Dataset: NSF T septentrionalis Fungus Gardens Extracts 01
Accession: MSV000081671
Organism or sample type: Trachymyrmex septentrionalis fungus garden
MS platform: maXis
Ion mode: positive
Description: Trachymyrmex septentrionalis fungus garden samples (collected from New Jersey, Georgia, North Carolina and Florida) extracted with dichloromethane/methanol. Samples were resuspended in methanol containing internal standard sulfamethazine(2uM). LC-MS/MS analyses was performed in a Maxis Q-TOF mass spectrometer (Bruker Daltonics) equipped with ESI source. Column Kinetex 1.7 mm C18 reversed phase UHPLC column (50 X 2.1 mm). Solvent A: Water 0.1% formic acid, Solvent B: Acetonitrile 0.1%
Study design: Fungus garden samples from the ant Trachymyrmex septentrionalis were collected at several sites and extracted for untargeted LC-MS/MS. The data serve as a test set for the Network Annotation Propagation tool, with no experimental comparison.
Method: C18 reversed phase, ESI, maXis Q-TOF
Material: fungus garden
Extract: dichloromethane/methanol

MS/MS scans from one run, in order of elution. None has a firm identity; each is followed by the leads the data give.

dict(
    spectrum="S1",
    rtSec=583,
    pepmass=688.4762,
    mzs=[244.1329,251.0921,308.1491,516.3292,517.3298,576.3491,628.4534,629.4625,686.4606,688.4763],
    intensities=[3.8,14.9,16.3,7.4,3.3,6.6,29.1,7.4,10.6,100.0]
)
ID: Neutral losses: C2H4O2 to 628.4534. Tentative composition C38H67NNaO8+. This scan alone may not settle the call. Confidence 0.78.

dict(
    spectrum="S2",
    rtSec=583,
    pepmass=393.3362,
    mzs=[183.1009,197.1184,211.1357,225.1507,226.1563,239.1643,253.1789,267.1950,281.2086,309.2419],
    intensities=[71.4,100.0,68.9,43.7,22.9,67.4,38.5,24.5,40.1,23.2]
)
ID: Assigned ions: 253.1789 C15H25O3+, 239.1643 C14H23O3+, 183.1009 C10H15O3+. Tentative composition C25H45O3+.

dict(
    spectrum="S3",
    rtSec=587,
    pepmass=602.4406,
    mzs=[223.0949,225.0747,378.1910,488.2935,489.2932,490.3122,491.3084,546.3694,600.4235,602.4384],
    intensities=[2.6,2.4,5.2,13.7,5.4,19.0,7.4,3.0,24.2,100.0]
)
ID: Tentative composition C34H61NNaO6+. This scan alone may not settle the call.

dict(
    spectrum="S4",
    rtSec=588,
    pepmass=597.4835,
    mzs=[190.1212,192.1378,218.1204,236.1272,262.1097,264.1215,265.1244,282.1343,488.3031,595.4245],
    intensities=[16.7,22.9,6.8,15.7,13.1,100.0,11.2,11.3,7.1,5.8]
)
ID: Tentative composition C34H65N2O6+. This ion alone may not settle the call. Confidence 0.68.

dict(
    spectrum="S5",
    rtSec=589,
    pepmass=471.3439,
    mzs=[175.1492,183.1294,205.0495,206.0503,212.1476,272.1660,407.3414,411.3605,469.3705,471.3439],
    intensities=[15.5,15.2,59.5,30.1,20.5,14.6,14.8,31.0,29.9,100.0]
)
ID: Tentative composition C28H48NaO4+. This scan alone may not settle the call.

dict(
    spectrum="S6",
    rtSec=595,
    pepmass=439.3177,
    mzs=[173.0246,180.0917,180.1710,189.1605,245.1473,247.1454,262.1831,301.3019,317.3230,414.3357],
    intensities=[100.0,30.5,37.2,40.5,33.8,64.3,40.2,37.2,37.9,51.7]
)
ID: Tentative composition C27H44NaO3+. This scan alone may not settle the call.

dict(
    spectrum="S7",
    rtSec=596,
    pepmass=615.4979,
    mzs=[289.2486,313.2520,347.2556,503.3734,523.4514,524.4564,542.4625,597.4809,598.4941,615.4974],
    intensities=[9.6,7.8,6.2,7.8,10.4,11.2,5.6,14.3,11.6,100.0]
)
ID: Tentative composition C39H67O5+.

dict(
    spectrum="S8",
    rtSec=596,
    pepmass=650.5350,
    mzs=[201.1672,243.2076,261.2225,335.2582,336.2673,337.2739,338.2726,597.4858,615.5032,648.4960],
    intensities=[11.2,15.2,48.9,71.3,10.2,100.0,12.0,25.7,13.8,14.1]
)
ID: Ion C39H72NO6+, likely [M+NH4]+ of C39H68O6; structure open. Confidence 0.90.

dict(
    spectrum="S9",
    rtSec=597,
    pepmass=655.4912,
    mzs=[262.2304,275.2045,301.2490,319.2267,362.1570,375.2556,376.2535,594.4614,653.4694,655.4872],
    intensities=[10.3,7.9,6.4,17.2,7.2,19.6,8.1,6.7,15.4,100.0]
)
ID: Tentative composition C39H68NaO6+. This ion alone may not settle the call.

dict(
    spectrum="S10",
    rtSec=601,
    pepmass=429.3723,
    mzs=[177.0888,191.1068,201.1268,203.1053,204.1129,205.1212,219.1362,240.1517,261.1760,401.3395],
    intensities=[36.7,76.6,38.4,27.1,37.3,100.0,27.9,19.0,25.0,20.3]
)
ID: The ion is C29H49O2+.

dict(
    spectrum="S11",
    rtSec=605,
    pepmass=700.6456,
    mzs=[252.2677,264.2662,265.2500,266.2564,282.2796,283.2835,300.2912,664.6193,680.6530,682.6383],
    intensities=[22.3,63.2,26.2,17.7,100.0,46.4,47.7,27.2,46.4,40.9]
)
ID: Fragment formulas: 282.2796 C18H36NO+, 252.2677 C17H34N+. The ion is C42H86NO6+.

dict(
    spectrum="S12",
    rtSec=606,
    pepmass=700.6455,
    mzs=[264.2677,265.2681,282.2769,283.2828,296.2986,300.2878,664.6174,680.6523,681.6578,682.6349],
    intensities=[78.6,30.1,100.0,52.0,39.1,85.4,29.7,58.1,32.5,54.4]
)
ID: Neutral losses: H2O to 682.6349. Assigned ions: 682.6349 C42H84NO5+, 264.2677 C18H34N+. The ion is C42H86NO6+.

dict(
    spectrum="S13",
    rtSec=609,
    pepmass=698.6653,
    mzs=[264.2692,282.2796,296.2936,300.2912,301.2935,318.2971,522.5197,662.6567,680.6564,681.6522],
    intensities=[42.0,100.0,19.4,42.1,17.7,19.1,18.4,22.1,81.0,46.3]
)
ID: Neutral losses: H2O to 680.6564. Ion C43H88NO5+, likely [M+H]+ of C43H87NO5; structure open. Class: Sphingolipids. Confidence 0.93.

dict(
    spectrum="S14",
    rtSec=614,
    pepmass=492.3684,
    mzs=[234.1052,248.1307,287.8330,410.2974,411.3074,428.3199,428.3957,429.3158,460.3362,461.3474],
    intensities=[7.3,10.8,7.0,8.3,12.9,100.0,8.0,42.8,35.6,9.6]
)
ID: Tentative composition C29H50NO5+.

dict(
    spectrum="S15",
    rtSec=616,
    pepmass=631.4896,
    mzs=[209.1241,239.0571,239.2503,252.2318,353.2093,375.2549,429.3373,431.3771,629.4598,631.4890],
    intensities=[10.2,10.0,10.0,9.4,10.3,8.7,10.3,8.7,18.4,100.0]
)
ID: Tentative composition C37H68NaO6+. This ion alone may not settle the call.

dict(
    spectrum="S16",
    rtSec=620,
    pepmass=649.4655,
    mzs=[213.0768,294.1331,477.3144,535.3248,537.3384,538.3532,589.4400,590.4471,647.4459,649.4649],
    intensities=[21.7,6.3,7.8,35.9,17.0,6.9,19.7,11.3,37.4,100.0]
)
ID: Tentative composition C36H66NaO8+. This ion alone may not settle the call.

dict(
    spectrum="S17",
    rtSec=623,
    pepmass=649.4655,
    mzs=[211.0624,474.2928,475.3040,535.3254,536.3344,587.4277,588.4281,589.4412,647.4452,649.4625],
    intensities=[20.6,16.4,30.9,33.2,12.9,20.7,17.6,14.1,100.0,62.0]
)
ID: Tentative composition C36H66NaO8+. This ion alone may not settle the call.

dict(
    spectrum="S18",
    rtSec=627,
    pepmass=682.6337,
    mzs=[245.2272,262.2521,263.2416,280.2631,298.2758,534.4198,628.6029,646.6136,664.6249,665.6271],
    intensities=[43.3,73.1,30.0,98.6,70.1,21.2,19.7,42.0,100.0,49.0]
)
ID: Neutral losses: H2O to 664.6249, 2 H2O to 646.6136, 3 H2O to 628.6029. A weak lead: Cer 42:1;O4, C42H83NO5, [M+H]+. This scan alone may not settle the call. Confidence 0.59.

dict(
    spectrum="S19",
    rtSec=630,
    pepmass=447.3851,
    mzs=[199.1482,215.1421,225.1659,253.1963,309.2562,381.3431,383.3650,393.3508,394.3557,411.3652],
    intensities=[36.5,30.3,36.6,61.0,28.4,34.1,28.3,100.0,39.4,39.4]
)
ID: Neutral losses: 2 H2O to 411.3652. Tentative composition C29H51O3+. This scan alone may not settle the call.

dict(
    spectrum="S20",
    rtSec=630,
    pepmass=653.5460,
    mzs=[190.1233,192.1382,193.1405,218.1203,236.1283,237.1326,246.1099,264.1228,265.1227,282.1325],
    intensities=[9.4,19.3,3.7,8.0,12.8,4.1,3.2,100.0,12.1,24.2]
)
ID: Tentative composition C38H73N2O6+. This ion alone may not settle the call. Confidence 0.67.

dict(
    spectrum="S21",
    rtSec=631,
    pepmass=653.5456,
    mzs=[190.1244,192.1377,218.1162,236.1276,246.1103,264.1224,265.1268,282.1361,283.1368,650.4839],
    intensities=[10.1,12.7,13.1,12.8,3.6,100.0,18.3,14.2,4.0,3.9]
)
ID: Tentative composition C38H73N2O6+. This ion alone may not settle the call. Confidence 0.75.

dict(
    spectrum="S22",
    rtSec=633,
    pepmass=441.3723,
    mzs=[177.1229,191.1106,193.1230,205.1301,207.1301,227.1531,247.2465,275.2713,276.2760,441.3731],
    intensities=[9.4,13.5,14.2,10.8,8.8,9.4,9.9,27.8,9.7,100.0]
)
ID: Tentative composition C30H49O2+.

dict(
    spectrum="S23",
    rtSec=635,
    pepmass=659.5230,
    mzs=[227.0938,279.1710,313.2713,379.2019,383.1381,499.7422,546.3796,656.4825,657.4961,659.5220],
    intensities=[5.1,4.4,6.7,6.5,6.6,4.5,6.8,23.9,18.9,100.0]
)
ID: Tentative composition C39H72NaO6+. This scan alone may not settle the call.

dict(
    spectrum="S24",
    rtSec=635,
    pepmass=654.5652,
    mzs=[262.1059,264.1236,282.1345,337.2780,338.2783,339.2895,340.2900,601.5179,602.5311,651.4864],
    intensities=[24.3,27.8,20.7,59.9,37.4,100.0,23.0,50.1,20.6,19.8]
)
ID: Tentative composition C39H76NO6+.

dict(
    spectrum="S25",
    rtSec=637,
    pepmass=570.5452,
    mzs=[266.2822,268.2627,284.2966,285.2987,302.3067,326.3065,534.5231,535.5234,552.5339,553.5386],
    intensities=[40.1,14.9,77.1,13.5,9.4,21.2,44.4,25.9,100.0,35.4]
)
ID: Neutral losses: H2O to 552.5339, 2 H2O to 534.5231. Main product ions: 552.5339 C35H70NO3+, 534.5231 C35H68NO2+. A weak lead: Cer 35:0;O3, C35H71NO4, [M+H]+.

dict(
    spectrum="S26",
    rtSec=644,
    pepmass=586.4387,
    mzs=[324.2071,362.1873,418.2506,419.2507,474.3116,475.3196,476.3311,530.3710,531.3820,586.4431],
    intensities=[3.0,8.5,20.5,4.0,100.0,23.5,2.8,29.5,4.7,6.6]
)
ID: Ion C36H61NO3P+, likely [M+H]+ of C36H60NO3P; structure open. Confidence 0.81.
Candidates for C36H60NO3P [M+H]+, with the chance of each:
CCCCN(CCCC)P(=O)(Oc1ccc(C(C)(C)C)cc1C(C)(C)C)Oc1ccc(C(C)(C)C)cc1C(C)(C)C (in silico): 11%
CC(C)(C)c1cc(C(C)(C)C)c(OP(N)(=O)Oc2c(C(C)(C)C)cc(C(C)(C)C)cc2C(C)(C)C)c(C(C)(C)C)c1 (in silico): 3%
other: 86%

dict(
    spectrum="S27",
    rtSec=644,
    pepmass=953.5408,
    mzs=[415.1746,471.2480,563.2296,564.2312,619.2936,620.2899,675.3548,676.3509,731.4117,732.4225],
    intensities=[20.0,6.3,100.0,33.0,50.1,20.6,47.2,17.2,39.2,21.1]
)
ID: Tentative composition C56H74N4NaO8+. This ion alone may not settle the call. Confidence 0.51.

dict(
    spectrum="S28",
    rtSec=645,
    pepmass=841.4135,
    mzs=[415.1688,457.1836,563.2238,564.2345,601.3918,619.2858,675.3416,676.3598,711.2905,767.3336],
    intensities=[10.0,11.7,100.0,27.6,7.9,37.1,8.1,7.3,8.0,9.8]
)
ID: Tentative composition C49H61O12+. This scan alone may not settle the call.

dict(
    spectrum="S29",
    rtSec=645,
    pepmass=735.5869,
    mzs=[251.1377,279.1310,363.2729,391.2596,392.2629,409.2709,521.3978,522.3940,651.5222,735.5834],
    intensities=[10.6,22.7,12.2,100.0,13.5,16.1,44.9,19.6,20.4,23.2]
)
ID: Tentative composition C43H79N2O7+. Confidence 0.59.

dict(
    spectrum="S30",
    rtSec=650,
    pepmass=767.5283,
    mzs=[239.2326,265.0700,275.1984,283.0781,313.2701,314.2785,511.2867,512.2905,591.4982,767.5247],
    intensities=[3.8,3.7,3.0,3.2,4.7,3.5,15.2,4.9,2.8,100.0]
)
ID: Neutral losses: C6H8O6 to 591.4982. Tentative composition C41H76NaO11+. This ion alone may not settle the call.

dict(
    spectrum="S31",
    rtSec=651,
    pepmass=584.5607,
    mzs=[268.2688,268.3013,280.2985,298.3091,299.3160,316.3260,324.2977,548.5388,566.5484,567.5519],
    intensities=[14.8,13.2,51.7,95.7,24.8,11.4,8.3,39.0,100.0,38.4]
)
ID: Neutral losses: H2O to 566.5484, 2 H2O to 548.5388. Ion C36H74NO4+, likely [M+H]+ of C36H73NO4; structure open. Confidence 0.90.

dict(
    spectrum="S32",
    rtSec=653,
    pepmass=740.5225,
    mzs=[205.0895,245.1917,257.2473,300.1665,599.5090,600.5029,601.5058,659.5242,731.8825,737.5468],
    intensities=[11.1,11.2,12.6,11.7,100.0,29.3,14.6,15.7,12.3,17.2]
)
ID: The ion is C41H75NO8P+.

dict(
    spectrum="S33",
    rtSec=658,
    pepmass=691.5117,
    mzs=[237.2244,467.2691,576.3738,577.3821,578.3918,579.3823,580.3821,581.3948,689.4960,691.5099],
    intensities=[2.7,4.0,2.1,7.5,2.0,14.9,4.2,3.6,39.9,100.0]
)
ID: Tentative composition C39H72NaO8+. This ion alone may not settle the call.

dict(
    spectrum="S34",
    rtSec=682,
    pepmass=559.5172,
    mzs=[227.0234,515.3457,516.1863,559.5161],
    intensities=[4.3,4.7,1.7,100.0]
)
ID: The ion is C34H68N2NaO2+. This ion alone may not settle the call.
